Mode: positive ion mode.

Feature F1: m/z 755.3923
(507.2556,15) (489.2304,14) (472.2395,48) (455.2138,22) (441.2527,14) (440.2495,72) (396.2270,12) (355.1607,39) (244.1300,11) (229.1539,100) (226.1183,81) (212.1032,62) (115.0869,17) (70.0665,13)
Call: Ion C33H55N8O12+, likely [M+H]+ of C33H54N8O12; structure open. (p = 0.78). Retention time: 2.7 min.
Peaks: m/z 115.0869 C5H11N2O+; m/z 212.1032 C9H14N3O3+; m/z 226.1183 C10H16N3O3+; m/z 229.1539 C11H21N2O3+; m/z 489.2304 C19H33N6O9+

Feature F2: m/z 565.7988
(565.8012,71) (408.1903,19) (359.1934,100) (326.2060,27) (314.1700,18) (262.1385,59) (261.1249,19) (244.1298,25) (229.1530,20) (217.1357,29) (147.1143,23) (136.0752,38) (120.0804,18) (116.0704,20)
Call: Fragments with one fitting formula: 120.0804 C8H10N+, 116.0704 C5H10NO2+. No confident formula. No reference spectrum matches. Retention time: 3.0 min.

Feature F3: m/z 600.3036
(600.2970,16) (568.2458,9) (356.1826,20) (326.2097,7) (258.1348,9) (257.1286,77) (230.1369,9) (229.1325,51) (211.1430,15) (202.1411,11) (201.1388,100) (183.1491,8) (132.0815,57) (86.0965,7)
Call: Fragments with one fitting formula: 132.0815 C9H10N+, 86.0965 C5H12N+. No confident formula. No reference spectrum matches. Retention time: 3.0 min.

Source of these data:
Species: Pseudomonas aeruginosa
Mass spectrometer: maXis
This injection: strain: PA14; method: Bruker maXis LC-MS/MS
Project: MIMB Feature Based Molecular Networking for Metabolite Annotation Sample Data
